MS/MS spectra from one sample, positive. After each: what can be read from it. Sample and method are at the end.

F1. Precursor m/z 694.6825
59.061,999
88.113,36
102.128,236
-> Ranked ion formulas (unconfirmed): C43H88N3O3+ (100% of fragment height). If right, neutral C43H87N3O3, [M+H]+. If C43H88N3O3+: assigned ions: 102.128 C6H16N+, 59.061 C2H7N2+. Observed at 14.4 min. CE 40.

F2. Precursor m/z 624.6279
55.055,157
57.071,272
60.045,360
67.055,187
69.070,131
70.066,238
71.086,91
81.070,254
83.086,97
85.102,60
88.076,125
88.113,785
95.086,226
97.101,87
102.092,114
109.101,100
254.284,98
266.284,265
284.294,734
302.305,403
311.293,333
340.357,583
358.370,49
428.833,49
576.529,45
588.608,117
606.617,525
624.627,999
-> Likely the lipid Cer 40:0;O2 (C40H81NO3, [M+H]+). This scan alone may not settle the call. Observed at 14.5 min. CE 40.
Peaks:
624.627: C40H82NO3+ precursor
606.617: C40H80NO2+ (H2O lost)
588.608: C40H78NO+ (2 H2O lost)
358.370: C22H48NO2+
340.357: C22H46NO+
302.305: C18H40NO2+
266.284: C18H36N+
254.284: C17H36N+
109.101: C8H13+
102.092: C5H12NO+
97.101: C7H13+
95.086: C7H11+
88.113: C5H14N+
88.076: C4H10NO+
85.102: C6H13+
83.086: C6H11+
81.070: C6H9+
71.086: C5H11+
70.066: C4H8N+
69.070: C5H9+
67.055: C5H7+
60.045: C2H6NO+
57.071: C4H9+
55.055: C4H7+

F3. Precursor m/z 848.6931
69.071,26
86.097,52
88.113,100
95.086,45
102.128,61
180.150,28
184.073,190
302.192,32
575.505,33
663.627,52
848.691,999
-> Low-mass fragments fit 102.128 C6H16N+, 95.086 C7H11+, 88.113 C5H14N+, 86.097 C5H12N+, 69.071 C5H9+. Observed at 14.4 min. CE 40.

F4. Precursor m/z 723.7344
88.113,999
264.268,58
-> Tentatively the lipid Cer 46:1;O2 (C46H91NO3, [M+NH4]+). This scan alone may not settle the call. Observed at 14.4 min. CE 40.
Peaks:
264.268: C18H34N+
88.113: C5H14N+

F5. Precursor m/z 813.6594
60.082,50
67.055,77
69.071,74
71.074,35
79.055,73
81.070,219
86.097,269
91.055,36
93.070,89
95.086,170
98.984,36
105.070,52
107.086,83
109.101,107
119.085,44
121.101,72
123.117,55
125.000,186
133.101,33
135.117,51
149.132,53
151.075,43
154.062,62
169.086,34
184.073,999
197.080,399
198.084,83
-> Low-mass fragments fit 149.132 C11H17+, 135.117 C10H15+, 123.117 C9H15+, 121.101 C9H13+, 109.101 C8H13+, 107.086 C8H11+, 105.070 C8H9+, 95.086 C7H11+, 93.070 C7H9+, 86.097 C5H12N+, 81.070 C6H9+, 79.055 C6H7+, 69.071 C5H9+, 67.055 C5H7+, 60.082 C3H10N+. Observed at 14.5 min. CE 40.

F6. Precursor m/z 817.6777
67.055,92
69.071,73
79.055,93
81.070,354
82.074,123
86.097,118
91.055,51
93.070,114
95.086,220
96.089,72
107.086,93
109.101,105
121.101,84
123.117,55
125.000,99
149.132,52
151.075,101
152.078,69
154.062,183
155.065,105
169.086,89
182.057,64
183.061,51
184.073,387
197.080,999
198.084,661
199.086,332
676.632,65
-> Low-mass fragments fit 149.132 C11H17+, 123.117 C9H15+, 121.101 C9H13+, 109.101 C8H13+, 107.086 C8H11+, 95.086 C7H11+, 93.070 C7H9+, 91.055 C7H7+, 86.097 C5H12N+, 81.070 C6H9+, 79.055 C6H7+, 69.071 C5H9+, 67.055 C5H7+. Observed at 14.5 min. CE 40.

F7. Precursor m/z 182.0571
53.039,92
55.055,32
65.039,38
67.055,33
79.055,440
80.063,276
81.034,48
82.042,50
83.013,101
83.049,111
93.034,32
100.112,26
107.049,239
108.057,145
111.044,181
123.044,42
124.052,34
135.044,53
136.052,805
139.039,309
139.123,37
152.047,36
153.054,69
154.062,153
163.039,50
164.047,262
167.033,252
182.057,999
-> Likely formula C7H7N3O3 ([M+H]+, ion C7H8N3O3+). Observed at 14.4 min. CE 40.
Peaks:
182.057: C7H8N3O3+ precursor
167.033: C6H5N3O3+•
164.047: C7H6N3O2+ (H2O lost)
154.062: C6H8N3O2+ (CO lost)
152.047: C6H6N3O2+ (CH2O lost)
136.052: C6H6N3O+ (CH2O2 lost)
111.044: C6H7O2+ (CHN3O lost)
83.049: C5H7O+ (C2HN3O2 lost)
83.013: C4H3O2+ (C3H5N3O lost)
81.034: C5H5O+
79.055: C6H7+
67.055: C5H7+
65.039: C5H5+
55.055: C4H7+
53.039: C4H5+

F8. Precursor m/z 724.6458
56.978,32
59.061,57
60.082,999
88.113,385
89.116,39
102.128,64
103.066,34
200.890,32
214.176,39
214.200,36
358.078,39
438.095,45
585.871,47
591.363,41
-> Low-mass fragments fit 102.128 C6H16N+, 88.113 C5H14N+, 60.082 C3H10N+, 59.061 C2H7N2+. Observed at 14.3 min. CE 40.

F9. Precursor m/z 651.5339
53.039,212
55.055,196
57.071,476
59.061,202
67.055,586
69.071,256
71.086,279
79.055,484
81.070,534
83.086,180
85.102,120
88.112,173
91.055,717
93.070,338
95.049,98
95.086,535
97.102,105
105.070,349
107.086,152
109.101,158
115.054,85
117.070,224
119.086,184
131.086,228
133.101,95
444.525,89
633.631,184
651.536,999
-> Ion formula probably C43H71O4+. Observed at 14.5 min. CE 40.
Peaks:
651.536: C43H71O4+ precursor
133.101: C10H13+
131.086: C10H11+
119.086: C9H11+
117.070: C9H9+
115.054: C9H7+
109.101: C8H13+
107.086: C8H11+
105.070: C8H9+
97.102: C7H13+
95.086: C7H11+
95.049: C6H7O+
93.070: C7H9+
91.055: C7H7+
85.102: C6H13+
83.086: C6H11+
81.070: C6H9+
79.055: C6H7+
71.086: C5H11+
69.071: C5H9+
67.055: C5H7+
57.071: C4H9+
55.055: C4H7+
53.039: C4H5+

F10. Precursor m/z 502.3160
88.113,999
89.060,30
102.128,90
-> Ion formula probably C29H44NO6+. The call may need more than this one scan. Observed at 14.4 min. CE 40.

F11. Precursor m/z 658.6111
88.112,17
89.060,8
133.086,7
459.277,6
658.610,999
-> Tentatively the lipid Cer 41:1;O2 (C41H81NO3, [M+Na]+). This ion alone may not settle the call. Observed at 14.4 min. CE 40.
Peaks:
658.610: C41H81NNaO3+ precursor
88.112: C5H14N+

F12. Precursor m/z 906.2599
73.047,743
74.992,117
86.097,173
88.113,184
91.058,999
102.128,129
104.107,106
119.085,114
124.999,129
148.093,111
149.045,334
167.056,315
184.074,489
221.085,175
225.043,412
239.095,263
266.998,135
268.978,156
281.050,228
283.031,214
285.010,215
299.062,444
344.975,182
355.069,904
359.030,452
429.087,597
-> Low-mass fragments fit 104.107 C5H14NO+, 102.128 C6H16N+, 88.113 C5H14N+, 86.097 C5H12N+. Observed at 14.3 min. CE 40.

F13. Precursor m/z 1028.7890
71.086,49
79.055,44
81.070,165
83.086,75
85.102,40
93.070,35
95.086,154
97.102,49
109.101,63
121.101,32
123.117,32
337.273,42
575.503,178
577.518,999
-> Low-mass fragments fit 109.101 C8H13+, 95.086 C7H11+, 83.086 C6H11+, 81.070 C6H9+. Observed at 14.4 min. CE 40.

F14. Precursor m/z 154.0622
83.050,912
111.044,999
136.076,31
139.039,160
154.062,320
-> Likely formula C6H7N3O2 ([M+H]+, ion C6H8N3O2+). Observed at 14.5 min. CE 40.
Peaks:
154.062: C6H8N3O2+ precursor
139.039: C5H5N3O2+•
83.050: C5H7O+ (CHN3O lost)

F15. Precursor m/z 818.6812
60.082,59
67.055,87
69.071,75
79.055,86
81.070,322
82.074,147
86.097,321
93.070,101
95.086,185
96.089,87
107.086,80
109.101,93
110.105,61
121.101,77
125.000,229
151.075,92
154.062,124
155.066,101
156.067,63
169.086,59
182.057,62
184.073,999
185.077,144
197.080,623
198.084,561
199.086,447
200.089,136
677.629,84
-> Low-mass fragments fit 156.067 C7H10NO3+, 121.101 C9H13+, 109.101 C8H13+, 107.086 C8H11+, 95.086 C7H11+, 93.070 C7H9+, 86.097 C5H12N+, 81.070 C6H9+, 79.055 C6H7+, 69.071 C5H9+, 67.055 C5H7+, 60.082 C3H10N+. Observed at 14.5 min. CE 40.

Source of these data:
Organism or sample type: Mus musculus
Instrument: Thermo Q Exactive Plus Orbitrap
This injection: treatment: transverse aortic constriction; material: heart; genotype: Fgf21 floxed control (wild type); time: 2 weeks post-surgery; method: positive ion mode, reversed phase C18; surgery: TAC
Title: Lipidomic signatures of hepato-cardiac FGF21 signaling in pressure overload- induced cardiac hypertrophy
